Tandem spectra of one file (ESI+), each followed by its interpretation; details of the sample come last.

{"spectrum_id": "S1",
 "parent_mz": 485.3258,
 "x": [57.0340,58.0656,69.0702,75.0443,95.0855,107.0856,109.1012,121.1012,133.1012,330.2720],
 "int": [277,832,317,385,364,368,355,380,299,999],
 "label": ["C3H5O+","","C5H9+","C3H7O2+","C7H11+","C8H11+","C8H13+","","",""]}
Interpretation: Ion formula probably C30H45O5+. Estimated probability 0.86. Eluted at 338 s.

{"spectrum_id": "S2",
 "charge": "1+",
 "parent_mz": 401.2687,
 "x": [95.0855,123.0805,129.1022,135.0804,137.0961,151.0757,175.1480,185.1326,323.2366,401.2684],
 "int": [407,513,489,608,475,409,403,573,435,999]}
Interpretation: Fragments with one fitting formula: 151.0757 C9H11O2+, 137.0961 C9H13O+, 135.0804 C9H11O+, 129.1022 C6H13N2O+, 123.0805 C8H11O+, 95.0855 C7H11+. No formula scored well. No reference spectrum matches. Eluted at 333 s.

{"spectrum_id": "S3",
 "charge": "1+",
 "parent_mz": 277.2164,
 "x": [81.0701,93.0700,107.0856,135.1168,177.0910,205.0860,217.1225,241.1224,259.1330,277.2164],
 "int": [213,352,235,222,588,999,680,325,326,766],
 "label": ["C6H9+","C7H9+","C8H11+","","C11H13O2+","","","","","precursor"]}
Interpretation: Ion formula C18H29O2+; adduct and structure open. Estimated probability 1.00. Eluted at 339 s.

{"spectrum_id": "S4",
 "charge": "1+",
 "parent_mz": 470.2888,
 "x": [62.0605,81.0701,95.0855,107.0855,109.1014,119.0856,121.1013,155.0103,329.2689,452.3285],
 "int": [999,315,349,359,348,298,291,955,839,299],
 "label": ["C2H8NO+","C6H9+","C7H11+","C8H11+","C8H13+","C9H11+","","","",""]}
Interpretation: Ion formula probably C28H40NO5+. Another ion of the same compound would help confirm this. Estimated probability 0.78. Eluted at 345 s.

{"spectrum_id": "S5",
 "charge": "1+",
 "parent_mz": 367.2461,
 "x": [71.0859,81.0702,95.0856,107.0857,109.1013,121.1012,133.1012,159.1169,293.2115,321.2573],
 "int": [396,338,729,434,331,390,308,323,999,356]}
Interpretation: Fragments with one fitting formula: 109.1013 C8H13+, 107.0857 C8H11+, 95.0856 C7H11+, 81.0702 C6H9+, 71.0859 C5H11+. No formula scored well. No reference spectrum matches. Eluted at 330 s.

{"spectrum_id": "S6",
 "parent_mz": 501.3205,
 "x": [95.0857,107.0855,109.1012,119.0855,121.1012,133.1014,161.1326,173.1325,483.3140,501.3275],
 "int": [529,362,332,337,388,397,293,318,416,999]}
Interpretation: Fragments with one fitting formula: 119.0855 C9H11+, 109.1012 C8H13+, 107.0855 C8H11+, 95.0857 C7H11+. No formula scored well. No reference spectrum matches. Eluted at 329 s.

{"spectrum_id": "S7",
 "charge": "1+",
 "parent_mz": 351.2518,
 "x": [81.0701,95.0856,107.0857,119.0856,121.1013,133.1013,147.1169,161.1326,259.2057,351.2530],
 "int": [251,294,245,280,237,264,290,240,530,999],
 "label": ["C6H9+","C7H11+","C8H11+","C9H11+","","","","","C18H27O+ (C3H8O3 lost)","precursor"]}
Interpretation: Likely formula C21H34O4 ([M+H]+, ion C21H35O4+). Estimated probability 0.92. Eluted at 339 s.

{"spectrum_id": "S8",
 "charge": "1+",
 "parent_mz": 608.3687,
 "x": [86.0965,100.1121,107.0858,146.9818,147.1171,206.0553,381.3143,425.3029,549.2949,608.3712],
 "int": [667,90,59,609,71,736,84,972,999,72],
 "label": ["C5H12N+","C6H14N+","C8H11+","C2H5NaO4P+","","C5H14NNaO4P+","","","C28H47NaO7P+ (C3H9N lost)","precursor"]}
Interpretation: Ion formula probably C31H56NNaO7P+. Eluted at 337 s.

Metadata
Source given for the study: environmental samples
MS platform: Q Exactive
Preparation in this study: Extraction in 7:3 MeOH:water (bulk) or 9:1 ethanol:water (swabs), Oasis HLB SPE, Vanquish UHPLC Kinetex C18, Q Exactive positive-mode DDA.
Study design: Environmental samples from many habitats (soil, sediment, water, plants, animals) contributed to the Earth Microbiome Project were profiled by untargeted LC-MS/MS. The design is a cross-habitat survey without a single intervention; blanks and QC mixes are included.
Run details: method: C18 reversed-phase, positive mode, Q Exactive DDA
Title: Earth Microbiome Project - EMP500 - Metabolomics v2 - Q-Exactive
